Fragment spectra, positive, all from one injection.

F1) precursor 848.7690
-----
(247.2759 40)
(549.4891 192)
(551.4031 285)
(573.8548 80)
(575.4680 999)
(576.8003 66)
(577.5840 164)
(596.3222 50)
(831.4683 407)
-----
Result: Tentative composition C53H102NO6+. Some main peaks are unassigned, so the spectrum may be mixed. Elutes at 29.9 min.

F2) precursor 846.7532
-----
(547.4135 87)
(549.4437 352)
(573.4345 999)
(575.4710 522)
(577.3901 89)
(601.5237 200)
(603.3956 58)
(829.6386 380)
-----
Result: Tentative composition C53H100NO6+. Some main peaks are unassigned, so the spectrum may be mixed. Elutes at 29.9 min.

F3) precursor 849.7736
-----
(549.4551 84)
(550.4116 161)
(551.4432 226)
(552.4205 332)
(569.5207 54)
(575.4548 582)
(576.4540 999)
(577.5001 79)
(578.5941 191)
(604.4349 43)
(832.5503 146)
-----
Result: Tentative composition C53H102NO6+. What was isolated is the M+1 isotope of that ion. Elutes at 30.4 min.

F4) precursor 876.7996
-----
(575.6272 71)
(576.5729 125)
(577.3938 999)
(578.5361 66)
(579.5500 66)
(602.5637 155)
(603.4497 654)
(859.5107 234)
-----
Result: Tentative composition C55H106NO6+. This scan alone may not settle the call. Some main peaks are unassigned, so the spectrum may be mixed. Elutes at 31.9 min.

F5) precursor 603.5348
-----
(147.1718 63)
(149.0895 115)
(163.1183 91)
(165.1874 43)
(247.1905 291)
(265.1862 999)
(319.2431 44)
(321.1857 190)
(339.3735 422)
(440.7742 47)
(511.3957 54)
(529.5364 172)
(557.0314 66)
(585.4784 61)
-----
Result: Tentative composition C39H71O4+. Some main peaks are unassigned, so the spectrum may be mixed. Elutes at 31.9 min.

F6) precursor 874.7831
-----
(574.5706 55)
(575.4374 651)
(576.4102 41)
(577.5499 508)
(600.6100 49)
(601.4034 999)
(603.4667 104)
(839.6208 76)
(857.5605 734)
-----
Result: Tentative composition C55H104NO6+. This scan alone may not settle the call. Some main peaks are unassigned, so the spectrum may be mixed. Elutes at 31.6 min.

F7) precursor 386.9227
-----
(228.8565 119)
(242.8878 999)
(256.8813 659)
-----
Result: Likely inorganic or metal-containing ion. Confidence 0.65. Elutes at 31.5 min.

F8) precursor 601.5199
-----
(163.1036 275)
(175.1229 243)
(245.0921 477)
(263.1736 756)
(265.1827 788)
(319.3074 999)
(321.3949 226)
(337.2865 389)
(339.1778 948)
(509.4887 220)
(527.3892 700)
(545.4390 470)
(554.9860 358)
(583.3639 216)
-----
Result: Tentative composition C39H69O4+. This scan alone may not settle the call. Some main peaks are unassigned, so the spectrum may be mixed. Elutes at 31.6 min.

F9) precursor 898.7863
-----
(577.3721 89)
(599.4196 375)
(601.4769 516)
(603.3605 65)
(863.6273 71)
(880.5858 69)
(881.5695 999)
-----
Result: Tentative composition C57H104NO6+. This scan alone may not settle the call. Some main peaks are unassigned, so the spectrum may be mixed. Elutes at 30.3 min.

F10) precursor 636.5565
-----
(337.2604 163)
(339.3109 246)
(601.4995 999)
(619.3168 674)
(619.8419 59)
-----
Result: Tentative composition C39H74NO5+. This scan alone may not settle the call. Some main peaks are unassigned, so the spectrum may be mixed. Elutes at 32.1 min.

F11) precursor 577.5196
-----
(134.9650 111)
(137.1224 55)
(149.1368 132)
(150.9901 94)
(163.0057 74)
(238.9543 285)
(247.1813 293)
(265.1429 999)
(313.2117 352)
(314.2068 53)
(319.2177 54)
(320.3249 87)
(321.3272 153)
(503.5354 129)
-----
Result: Tentative composition C37H69O4+. Some main peaks are unassigned, so the spectrum may be mixed. Elutes at 31.5 min.

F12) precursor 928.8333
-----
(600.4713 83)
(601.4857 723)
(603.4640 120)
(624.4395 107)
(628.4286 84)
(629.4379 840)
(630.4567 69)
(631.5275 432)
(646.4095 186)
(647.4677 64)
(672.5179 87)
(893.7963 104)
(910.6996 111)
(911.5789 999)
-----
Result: Tentative composition C59H110NO6+. Some main peaks are unassigned, so the spectrum may be mixed. Elutes at 30.5 min.

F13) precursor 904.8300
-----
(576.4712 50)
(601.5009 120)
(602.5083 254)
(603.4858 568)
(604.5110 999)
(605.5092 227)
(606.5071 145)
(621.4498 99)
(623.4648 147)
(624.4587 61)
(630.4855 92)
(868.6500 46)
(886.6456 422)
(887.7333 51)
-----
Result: Tentative composition C57H108NO6+. What was isolated is the M+2 isotope of that ion. Confidence 0.66. Elutes at 30.3 min.

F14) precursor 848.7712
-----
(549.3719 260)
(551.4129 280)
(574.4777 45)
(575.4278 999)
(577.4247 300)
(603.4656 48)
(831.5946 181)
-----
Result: Tentative composition C53H102NO6+. This scan alone may not settle the call. Some main peaks are unassigned, so the spectrum may be mixed. Elutes at 32.2 min.

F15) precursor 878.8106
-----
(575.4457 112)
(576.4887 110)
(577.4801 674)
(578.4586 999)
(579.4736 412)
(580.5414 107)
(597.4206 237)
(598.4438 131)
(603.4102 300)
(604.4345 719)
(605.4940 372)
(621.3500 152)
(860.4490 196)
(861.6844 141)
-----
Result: Tentative composition C55H108NO6+. This scan alone may not settle the call. Some main peaks are unassigned, so the spectrum may be mixed. Elutes at 29.9 min.

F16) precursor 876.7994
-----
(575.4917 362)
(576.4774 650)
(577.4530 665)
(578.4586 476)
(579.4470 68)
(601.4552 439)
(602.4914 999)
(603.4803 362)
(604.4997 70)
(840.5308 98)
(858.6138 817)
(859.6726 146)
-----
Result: Tentative composition C55H106NO6+. This scan alone may not settle the call. Some main peaks are unassigned, so the spectrum may be mixed. Elutes at 30.2 min.

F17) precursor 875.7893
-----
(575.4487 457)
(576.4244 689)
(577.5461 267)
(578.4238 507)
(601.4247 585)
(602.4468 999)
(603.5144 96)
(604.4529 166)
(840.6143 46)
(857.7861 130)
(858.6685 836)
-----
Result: Tentative composition C55H104NO6+. What was isolated is the M+1 isotope of that ion. Elutes at 32.1 min.

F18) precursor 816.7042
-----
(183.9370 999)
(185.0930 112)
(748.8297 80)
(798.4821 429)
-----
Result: Tentative composition C47H96N2O6P+. What was isolated is the M+1 isotope of that ion. Elutes at 31.1 min.

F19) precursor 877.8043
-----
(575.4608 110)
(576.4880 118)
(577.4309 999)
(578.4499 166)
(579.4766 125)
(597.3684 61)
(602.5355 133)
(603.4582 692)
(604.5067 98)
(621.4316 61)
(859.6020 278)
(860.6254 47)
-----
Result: Tentative composition C55H106NO6+. What was isolated is the M+1 isotope of that ion. Elutes at 30.3 min.

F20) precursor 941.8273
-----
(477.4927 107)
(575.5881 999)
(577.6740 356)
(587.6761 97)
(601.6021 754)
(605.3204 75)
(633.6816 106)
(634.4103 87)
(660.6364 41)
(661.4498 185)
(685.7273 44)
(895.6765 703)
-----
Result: Tentative composition C59H109N2O6+. Another ion of the same compound would help confirm this. Confidence 0.71. Elutes at 30.0 min.
Peak formulas, by exact mass: 575.5881 C38H75N2O+; 601.6021 C40H77N2O+

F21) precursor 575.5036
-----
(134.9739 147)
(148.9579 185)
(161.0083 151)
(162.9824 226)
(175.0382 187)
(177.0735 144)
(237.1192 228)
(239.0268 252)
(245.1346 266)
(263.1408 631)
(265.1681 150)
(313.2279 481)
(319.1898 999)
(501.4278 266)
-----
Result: Tentative composition C37H67O4+. This scan alone may not settle the call. Some main peaks are unassigned, so the spectrum may be mixed. Elutes at 29.9 min.

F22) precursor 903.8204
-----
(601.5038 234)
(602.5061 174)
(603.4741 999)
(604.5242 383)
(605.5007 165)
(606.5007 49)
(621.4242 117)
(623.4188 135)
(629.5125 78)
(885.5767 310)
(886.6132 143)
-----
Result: Tentative composition C57H108NO6+. What was isolated is the M+1 isotope of that ion. Elutes at 30.4 min.

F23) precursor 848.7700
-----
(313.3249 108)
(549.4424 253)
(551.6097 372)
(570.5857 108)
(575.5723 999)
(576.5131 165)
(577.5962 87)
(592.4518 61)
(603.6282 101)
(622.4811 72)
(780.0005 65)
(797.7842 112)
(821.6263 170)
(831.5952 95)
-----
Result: Tentative composition C53H102NO6+. This scan alone may not settle the call. Confidence 0.73. Elutes at 31.0 min.
Peak formulas, by exact mass: 551.6097 C38H79O+; 570.5857 C36H76NO3+; 575.5723 C39H75O2+; 577.5962 C39H77O2+

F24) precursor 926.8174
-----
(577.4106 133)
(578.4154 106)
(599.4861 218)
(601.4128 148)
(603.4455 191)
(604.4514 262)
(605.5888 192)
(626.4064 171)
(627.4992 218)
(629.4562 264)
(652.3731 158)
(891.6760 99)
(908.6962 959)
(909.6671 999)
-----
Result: Tentative composition C59H108NO6+. Some main peaks are unassigned, so the spectrum may be mixed. Elutes at 30.5 min.

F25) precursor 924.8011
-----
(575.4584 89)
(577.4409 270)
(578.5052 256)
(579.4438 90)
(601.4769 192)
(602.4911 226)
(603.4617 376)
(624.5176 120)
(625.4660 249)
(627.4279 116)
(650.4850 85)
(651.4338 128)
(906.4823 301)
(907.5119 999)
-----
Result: Tentative composition C59H106NO6+. Class: Glycerolipids. Confidence 0.74. Elutes at 30.1 min.
Peak formulas, by exact mass: 577.4409 C35H61O6+; 601.4769 C38H65O5+; 603.4617 C37H63O6+; 624.5176 C37H70NO6+

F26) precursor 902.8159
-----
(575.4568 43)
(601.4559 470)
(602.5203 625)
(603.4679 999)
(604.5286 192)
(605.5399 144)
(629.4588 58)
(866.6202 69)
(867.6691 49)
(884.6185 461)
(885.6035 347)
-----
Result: Tentative composition C57H108NO6+. Some main peaks are unassigned, so the spectrum may be mixed. Elutes at 30.2 min.

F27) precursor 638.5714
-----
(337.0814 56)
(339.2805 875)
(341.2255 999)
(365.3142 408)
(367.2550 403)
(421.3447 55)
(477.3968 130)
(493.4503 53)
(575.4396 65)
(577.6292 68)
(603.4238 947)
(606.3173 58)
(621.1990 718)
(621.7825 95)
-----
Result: Tentative composition C39H76NO5+. This scan alone may not settle the call. Some main peaks are unassigned, so the spectrum may be mixed. Elutes at 32.1 min.

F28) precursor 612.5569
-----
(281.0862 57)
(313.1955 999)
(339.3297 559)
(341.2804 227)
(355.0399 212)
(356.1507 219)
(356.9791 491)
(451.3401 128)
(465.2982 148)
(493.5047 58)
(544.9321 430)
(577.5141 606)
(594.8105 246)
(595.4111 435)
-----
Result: Tentative composition C37H74NO5+. Some main peaks are unassigned, so the spectrum may be mixed. Elutes at 31.6 min.

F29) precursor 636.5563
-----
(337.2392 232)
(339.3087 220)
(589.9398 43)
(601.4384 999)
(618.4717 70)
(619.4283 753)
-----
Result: Tentative composition C39H74NO5+. This scan alone may not settle the call. Some main peaks are unassigned, so the spectrum may be mixed. Elutes at 32.0 min.

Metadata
Organism: Mus musculus
MS platform: LTQ-FT Thermo Scientific
Sample metadata: method: phospholipid positive mode LC-MS, FT-ICR; treatment: fasted, normal chow diet; genotype: wild type; material: hepatocyte lipid droplets
Dataset: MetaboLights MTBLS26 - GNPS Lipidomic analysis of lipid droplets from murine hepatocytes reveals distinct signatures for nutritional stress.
Tags: murine
